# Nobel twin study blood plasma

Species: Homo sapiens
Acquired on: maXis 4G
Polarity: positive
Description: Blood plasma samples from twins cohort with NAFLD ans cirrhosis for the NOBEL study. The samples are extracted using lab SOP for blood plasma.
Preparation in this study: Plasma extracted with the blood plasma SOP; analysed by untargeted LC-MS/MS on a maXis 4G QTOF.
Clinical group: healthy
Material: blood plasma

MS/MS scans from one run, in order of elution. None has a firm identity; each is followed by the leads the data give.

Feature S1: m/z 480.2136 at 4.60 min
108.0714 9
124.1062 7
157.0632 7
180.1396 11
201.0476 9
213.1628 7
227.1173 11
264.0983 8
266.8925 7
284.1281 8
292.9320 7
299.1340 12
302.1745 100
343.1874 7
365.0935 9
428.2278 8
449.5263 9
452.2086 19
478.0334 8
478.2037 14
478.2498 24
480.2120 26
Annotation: Best ion formula, uncertain: C26H30N3O6+. A better scan would help confirm this.

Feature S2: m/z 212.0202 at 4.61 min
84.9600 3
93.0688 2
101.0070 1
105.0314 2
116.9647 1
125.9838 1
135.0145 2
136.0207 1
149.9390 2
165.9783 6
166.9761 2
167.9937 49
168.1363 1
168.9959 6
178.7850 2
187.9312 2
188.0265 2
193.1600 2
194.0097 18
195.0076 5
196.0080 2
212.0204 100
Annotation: Tentatively 2-(1,3-benzothiazol-2-ylsulfanyl)ethanol, OCCSc1nc2ccccc2s1 (C9H9NOS2, [M+H]+). Likely class: Benzothiazoles. A better scan would help confirm this. Estimated probability 0.68.
Peaks:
m/z 212.0204 C9H10NOS2+ precursor
m/z 194.0097 C9H8NS2+
m/z 167.9937 C7H6NS2+
m/z 165.9783 C7H4NS2+
Possible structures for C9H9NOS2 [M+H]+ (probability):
2-(1,3-benzothiazol-2-ylsulfanyl)ethanol, OCCSc1nc2ccccc2s1 68%
1-(1,3-benzothiazol-2-ylsulfanyl)ethanol, CC(O)Sc1nc2ccccc2s1 3%
2-(2,1-benzothiazol-3-ylsulfanyl)ethanol, OCCSc1snc2ccccc12 3%
not listed 26%

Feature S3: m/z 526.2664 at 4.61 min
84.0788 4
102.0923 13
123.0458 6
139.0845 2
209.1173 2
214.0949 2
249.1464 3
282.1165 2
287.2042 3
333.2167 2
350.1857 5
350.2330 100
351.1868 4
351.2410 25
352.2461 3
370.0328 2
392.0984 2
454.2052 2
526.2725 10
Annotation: Best ion formula, uncertain: C26H40NO10+. A better scan would help confirm this. Estimated probability 0.81.
Peaks:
m/z 351.2410 C20H33NO4+•
m/z 350.2330 C20H32NO4+
m/z 102.0923 C5H12NO+

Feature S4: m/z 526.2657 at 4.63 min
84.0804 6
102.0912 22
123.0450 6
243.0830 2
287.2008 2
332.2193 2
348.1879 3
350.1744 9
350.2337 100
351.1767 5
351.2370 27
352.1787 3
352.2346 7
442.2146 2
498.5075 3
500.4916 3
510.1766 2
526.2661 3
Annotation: Best ion formula, uncertain: C26H40NO10+. A better scan would help confirm this. Estimated probability 0.82.
Peaks:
m/z 526.2661 C26H40NO10+ precursor
m/z 352.2346 C16H34NO7+
m/z 350.2337 C20H32NO4+
m/z 123.0450 C7H7O2+
m/z 102.0912 C5H12NO+
m/z 84.0804 C5H10N+

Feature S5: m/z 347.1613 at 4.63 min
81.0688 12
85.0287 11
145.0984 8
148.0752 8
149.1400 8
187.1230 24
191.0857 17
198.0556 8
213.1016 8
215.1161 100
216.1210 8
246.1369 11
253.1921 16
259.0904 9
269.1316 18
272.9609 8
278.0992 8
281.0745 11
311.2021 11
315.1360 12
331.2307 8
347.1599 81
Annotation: C18H23N2O5+; most likely C18H22N2O5 as [M+H]+. No structure assigned. A better scan would help confirm this. Estimated probability 0.72.
Peaks:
m/z 347.1599 C18H23N2O5+ precursor
m/z 246.1369 C14H18N2O2+•
m/z 213.1016 C13H13N2O+
m/z 198.0556 C12H8NO2+
m/z 191.0857 C15H11+
m/z 187.1230 C12H15N2+
m/z 148.0752 C9H10NO+
m/z 85.0287 C4H5O2+

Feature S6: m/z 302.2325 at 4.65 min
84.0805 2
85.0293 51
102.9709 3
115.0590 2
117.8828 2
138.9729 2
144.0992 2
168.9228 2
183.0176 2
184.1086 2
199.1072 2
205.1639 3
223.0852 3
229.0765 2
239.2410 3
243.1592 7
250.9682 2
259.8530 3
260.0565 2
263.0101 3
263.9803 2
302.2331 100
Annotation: Best ion formula, uncertain: C16H32NO4+. Likely class: Fatty Acyls. Estimated probability 0.80.
Peaks:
m/z 302.2331 C16H32NO4+ precursor
m/z 243.1592 C13H23O4+
m/z 85.0293 C4H5O2+
m/z 84.0805 C5H10N+

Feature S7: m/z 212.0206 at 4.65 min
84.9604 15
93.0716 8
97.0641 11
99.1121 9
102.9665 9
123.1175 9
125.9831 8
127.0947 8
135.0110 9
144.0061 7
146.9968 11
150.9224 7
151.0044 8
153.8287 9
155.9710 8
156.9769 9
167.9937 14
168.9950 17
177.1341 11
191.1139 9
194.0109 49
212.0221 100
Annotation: Mass differences fit H2O to 194.0109.

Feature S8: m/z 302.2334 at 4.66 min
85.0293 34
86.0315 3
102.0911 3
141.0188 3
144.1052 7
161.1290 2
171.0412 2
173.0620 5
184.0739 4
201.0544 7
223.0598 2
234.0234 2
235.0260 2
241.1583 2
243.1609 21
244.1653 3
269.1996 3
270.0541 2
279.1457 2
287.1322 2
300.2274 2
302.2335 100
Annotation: Ion formula C16H32NO4+; adduct and structure open.

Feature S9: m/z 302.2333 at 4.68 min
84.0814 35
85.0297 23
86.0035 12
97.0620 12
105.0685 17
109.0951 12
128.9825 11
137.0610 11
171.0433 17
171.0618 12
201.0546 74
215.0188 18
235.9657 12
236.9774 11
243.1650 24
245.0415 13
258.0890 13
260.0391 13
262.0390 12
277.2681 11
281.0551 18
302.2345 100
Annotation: Ion formula C16H32NO4+; adduct and structure open. A better scan would help confirm this. Much of the strong signal is not assigned to this ion.

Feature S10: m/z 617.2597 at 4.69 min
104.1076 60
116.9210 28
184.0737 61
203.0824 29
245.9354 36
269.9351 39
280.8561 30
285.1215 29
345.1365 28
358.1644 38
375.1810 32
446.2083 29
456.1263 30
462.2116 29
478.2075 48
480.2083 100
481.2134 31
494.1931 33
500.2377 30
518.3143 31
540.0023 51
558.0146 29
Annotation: Low-mass fragments fit 104.1076 C5H14NO+. Possible markers: 104.1076 (choline).

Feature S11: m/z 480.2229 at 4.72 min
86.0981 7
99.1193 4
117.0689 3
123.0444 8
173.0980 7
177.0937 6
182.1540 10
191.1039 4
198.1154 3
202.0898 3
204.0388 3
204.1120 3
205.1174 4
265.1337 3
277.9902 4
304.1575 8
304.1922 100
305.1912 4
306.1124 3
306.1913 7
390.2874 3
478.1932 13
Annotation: Best ion formula, uncertain: C24H34NO9+. Estimated probability 0.63.
Peaks:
m/z 306.1913 C14H28NO6+
m/z 305.1912 C22H25O+
m/z 304.1922 C18H26NO3+
m/z 182.1540 C11H20NO+
m/z 123.0444 C7H7O2+

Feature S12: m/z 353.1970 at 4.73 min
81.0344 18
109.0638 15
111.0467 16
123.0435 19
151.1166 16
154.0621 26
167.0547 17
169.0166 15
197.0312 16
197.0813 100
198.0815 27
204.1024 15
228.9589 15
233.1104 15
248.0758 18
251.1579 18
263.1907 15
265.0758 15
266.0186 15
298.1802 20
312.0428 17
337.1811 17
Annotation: Best ion formula, uncertain: C19H29O6+. A better scan would help confirm this. Much of the strong signal is not assigned to this ion.

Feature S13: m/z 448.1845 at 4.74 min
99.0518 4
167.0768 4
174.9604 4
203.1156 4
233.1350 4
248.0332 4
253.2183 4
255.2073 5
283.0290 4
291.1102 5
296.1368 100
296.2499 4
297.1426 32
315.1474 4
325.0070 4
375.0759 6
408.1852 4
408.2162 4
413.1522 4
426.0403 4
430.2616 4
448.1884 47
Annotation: Best ion formula, uncertain: C23H27N3NaO5+. Estimated probability 0.53.
Peaks:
m/z 448.1884 C23H27N3NaO5+ precursor
m/z 296.1368 C15H19N3NaO2+
m/z 291.1102 C16H16N2NaO2+
m/z 203.1156 C10H16N2NaO+

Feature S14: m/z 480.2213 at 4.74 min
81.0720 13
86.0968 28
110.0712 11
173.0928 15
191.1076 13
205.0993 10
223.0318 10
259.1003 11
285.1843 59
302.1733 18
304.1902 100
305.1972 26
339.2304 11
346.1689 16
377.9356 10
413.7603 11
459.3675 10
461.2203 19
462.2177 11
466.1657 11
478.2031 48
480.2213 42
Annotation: Mass differences fit C6H8O6 to 304.1902. Low-mass fragments fit 173.0928 C7H13N2O3+, 110.0712 C5H8N3+, 86.0968 C5H12N+. Possible markers: 86.0968 (leucine or isoleucine immonium).

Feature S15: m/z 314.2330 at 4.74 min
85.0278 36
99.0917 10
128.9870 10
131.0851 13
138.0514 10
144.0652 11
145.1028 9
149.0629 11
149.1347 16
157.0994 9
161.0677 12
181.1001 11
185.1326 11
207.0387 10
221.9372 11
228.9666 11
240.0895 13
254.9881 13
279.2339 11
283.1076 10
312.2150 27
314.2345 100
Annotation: Best ion formula, uncertain: C17H32NO4+.

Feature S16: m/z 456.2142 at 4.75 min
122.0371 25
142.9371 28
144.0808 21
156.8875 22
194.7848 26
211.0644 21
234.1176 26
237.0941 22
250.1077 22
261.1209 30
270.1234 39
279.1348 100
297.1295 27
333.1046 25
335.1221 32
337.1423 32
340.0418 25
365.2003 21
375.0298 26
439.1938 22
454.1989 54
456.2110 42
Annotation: Low-mass fragments fit 144.0808 C10H10N+.

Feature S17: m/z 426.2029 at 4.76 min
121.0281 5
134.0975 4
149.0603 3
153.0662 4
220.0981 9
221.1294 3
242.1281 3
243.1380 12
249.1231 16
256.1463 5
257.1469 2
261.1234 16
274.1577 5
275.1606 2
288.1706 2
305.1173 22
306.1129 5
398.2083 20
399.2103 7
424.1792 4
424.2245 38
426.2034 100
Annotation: Mass differences fit CO to 398.2083. Low-mass fragments fit 153.0662 C7H9N2O2+, 121.0281 C7H5O2+.

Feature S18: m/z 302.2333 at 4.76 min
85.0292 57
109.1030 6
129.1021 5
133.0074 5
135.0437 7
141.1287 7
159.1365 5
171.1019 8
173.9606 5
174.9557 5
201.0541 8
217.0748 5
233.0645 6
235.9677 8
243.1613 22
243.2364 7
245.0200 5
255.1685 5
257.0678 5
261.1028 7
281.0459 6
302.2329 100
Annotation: Best ion formula, uncertain: C16H32NO4+.

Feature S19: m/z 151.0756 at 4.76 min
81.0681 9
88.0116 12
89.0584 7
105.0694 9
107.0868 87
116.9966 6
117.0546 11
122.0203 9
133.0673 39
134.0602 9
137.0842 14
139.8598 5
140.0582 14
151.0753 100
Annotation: C9H11O2+; most likely C9H10O2 as [M+H]+. No structure assigned.

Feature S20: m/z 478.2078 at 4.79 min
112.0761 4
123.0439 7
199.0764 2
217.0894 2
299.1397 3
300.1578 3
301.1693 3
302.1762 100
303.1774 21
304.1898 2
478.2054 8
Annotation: C24H32NO9+; most likely C24H31NO9 as [M+H]+. No structure assigned. Estimated probability 0.85.
Peaks:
m/z 478.2054 C24H32NO9+ precursor
m/z 302.1762 C18H24NO3+
m/z 123.0439 C7H7O2+

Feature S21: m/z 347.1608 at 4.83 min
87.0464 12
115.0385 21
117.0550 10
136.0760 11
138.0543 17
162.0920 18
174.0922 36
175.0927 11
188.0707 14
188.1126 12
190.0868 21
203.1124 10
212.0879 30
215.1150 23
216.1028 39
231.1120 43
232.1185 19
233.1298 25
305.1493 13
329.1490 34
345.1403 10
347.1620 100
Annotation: C18H23N2O5+; most likely C18H22N2O5 as [M+H]+. No structure assigned. Estimated probability 0.81.
Peaks:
m/z 347.1620 C18H23N2O5+ precursor
m/z 329.1490 C18H21N2O4+
m/z 305.1493 C16H21N2O4+
m/z 232.1185 C10H18NO5+
m/z 216.1028 C13H14NO2+
m/z 190.0868 C11H12NO2+
m/z 188.0707 C11H10NO2+
m/z 174.0922 C11H12NO+
m/z 162.0920 C10H12NO+
m/z 138.0543 C7H8NO2+
m/z 136.0760 C8H10NO+
m/z 117.0550 C5H9O3+
m/z 115.0385 C5H7O3+

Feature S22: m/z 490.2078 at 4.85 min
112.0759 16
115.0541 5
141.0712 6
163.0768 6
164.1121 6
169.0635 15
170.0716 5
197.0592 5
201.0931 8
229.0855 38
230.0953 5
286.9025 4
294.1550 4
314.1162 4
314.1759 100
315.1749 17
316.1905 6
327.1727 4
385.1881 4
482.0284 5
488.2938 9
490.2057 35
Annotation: C25H32NO9+; most likely C25H31NO9 as [M+H]+. No structure assigned. Likely class: Organooxygen compounds. Estimated probability 0.83.
Peaks:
m/z 490.2057 C25H32NO9+ precursor
m/z 316.1905 C19H26NO3+
m/z 315.1749 C23H23O+
m/z 314.1759 C19H24NO3+
m/z 294.1550 C12H24NO7+
m/z 229.0855 C14H13O3+
m/z 197.0592 C13H9O2+
m/z 115.0541 C9H7+
m/z 112.0759 C6H10NO+
Possible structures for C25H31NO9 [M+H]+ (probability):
COc1cc(C=CC=CC=CC(=O)N2CCCCC2)ccc1OC1OC(C(=O)O)C(O)C(O)C1O (in silico) 12%
not listed 88%
